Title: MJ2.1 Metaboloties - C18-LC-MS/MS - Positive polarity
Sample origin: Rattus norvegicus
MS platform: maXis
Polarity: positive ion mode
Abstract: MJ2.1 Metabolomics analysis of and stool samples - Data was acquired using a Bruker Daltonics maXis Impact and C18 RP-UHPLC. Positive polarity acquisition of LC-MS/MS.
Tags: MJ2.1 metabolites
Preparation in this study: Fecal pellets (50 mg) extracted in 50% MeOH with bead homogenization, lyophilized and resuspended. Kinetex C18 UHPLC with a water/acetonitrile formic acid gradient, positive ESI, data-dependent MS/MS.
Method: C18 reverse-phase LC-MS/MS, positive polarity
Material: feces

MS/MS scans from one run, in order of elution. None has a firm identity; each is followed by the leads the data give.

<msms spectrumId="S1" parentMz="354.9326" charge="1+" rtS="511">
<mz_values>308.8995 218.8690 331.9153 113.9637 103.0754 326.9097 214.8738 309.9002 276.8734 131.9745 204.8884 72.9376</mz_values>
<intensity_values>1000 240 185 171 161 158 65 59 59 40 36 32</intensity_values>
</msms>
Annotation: Reads as inorganic or metal-containing ion. Confidence 0.80.

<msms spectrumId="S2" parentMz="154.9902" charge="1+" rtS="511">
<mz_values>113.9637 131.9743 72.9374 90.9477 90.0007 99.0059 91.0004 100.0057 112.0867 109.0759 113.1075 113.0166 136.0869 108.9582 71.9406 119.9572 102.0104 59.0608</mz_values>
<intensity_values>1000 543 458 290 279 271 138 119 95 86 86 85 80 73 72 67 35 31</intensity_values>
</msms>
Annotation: Reads as inorganic or metal-containing ion. Confidence 0.80.

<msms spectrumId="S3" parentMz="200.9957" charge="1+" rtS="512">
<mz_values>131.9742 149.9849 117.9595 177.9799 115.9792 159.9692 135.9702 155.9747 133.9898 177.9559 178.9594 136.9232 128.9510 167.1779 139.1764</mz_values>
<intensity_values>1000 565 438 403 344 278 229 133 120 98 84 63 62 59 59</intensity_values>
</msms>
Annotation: Reads as inorganic or metal-containing ion. Confidence 0.80.

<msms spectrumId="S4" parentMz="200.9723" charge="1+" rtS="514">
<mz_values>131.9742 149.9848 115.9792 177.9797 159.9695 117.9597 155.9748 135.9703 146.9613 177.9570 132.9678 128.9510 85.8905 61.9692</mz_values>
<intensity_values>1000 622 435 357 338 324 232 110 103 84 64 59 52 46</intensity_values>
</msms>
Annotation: Reads as inorganic or metal-containing ion. Confidence 0.80.

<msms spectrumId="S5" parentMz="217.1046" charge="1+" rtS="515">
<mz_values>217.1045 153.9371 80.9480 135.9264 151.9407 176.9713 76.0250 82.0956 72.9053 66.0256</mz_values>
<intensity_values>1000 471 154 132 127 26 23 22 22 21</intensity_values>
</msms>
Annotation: Reads as inorganic or metal-containing ion. Confidence 0.80.

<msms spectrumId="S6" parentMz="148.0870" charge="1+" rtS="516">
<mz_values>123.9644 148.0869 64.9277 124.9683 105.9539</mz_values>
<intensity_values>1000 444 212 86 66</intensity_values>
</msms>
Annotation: Best ion formula, uncertain: C8H10N3+. The call may need more than this one scan. Much of the strong signal is not assigned to this ion.

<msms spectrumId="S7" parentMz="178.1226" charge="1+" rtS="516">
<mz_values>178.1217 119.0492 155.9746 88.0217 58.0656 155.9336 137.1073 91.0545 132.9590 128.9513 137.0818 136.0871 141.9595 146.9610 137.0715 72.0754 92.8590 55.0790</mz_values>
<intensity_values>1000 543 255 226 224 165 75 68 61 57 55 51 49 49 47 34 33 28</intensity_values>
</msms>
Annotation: Composition C11H16NO+; not identified further.

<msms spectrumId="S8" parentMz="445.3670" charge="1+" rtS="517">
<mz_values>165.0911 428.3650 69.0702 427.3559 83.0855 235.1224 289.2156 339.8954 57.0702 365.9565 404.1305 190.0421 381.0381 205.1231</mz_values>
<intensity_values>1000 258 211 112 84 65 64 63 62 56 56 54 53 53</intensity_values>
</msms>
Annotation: Composition C29H49O3+; not identified further. Likely class: Prenol lipids. A better scan would help confirm this. Confidence 0.98.
Annotated peaks: m/z 57.0702 C4H9+; m/z 69.0702 C5H9+; m/z 83.0855 C6H11+; m/z 165.0911 C10H13O2+; m/z 205.1231 C13H17O2+; m/z 289.2156 C19H29O2+ (loss of C10H20O); m/z 427.3559 C29H47O2+ (loss of H2O); m/z 428.3650 C29H48O2+•

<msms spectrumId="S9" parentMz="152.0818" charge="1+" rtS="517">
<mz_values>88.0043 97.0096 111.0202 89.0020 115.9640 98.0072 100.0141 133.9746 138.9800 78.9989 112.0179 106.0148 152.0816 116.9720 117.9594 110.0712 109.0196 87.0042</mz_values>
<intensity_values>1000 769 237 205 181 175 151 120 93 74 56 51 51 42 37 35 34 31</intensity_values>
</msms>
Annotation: Best ion formula, uncertain: C7H10N3O+. The call may need more than this one scan. Much of the strong signal is not assigned to this ion.

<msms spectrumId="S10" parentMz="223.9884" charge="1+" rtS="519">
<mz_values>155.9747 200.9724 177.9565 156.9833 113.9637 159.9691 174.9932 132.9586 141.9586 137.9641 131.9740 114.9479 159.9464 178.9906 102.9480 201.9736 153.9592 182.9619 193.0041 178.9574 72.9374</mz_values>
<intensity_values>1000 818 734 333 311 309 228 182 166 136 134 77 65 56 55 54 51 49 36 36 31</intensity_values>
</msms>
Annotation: Reads as inorganic or metal-containing ion. Confidence 0.80.

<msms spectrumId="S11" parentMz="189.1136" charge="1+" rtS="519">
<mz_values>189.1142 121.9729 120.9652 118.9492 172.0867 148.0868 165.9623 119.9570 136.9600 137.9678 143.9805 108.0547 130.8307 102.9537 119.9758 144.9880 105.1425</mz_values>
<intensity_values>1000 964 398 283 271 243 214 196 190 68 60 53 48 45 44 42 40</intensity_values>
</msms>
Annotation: Reads as inorganic or metal-containing ion. Confidence 0.80.

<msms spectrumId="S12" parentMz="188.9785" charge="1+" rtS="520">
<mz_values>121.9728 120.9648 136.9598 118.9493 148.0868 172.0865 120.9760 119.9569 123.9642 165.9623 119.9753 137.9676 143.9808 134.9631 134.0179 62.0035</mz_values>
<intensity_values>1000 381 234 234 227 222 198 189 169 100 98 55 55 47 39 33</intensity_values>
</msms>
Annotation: Reads as inorganic or metal-containing ion. Confidence 0.80.

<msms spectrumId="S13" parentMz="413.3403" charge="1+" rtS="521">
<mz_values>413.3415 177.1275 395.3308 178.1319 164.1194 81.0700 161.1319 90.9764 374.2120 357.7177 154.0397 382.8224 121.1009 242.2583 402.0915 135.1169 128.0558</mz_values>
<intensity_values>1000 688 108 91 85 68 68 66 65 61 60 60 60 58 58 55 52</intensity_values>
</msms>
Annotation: Best ion formula, uncertain: C28H45O2+. Confidence 0.78.
Annotated peaks: m/z 81.0700 C6H9+; m/z 121.1009 C9H13+; m/z 135.1169 C10H15+; m/z 161.1319 C12H17+; m/z 164.1194 C11H16O+•; m/z 177.1275 C12H17O+; m/z 395.3308 C28H43O+ (loss of H2O); m/z 413.3415 C28H45O2+ (precursor)
Ranked candidates for C28H44O2 [M+H]+: zymosterol intermediate 1b, CC(C)=CCCC(C)C1CCC2C3=C(CCC21C)C1(C)CCC(O)C(C=O)C1CC3: 0.15; C=C(O)C(C)CCCC(C)C1CCC2C3=CCC4CC(=O)CCC4(C)C3CCC21C: 0.12; CC(CCCC1(C)CC1O)C1CCC2C3=CCC4CC(=O)CCC4(C)C3CCC21C: 0.04; not listed: 0.69

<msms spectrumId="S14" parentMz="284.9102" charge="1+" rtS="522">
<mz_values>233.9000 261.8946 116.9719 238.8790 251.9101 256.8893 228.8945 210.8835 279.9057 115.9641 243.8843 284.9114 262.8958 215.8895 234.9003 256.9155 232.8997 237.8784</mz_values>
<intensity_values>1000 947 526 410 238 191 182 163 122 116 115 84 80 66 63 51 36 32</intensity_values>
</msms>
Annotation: Reads as inorganic or metal-containing ion. Confidence 0.80.

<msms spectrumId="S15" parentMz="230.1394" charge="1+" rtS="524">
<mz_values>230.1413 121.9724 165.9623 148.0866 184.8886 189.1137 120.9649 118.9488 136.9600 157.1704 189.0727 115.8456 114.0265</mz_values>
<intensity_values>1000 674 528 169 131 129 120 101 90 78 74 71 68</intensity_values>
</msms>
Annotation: Best ion formula, uncertain: C12H16N5+. The call may need more than this one scan.

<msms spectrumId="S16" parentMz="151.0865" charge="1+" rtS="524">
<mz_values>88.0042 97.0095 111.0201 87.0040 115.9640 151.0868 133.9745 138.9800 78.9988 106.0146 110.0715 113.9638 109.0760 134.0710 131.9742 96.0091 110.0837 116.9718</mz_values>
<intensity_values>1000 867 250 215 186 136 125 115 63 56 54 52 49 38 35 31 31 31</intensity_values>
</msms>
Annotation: Best ion formula, uncertain: C8H11N2O+. Much of the strong signal is not assigned to this ion.
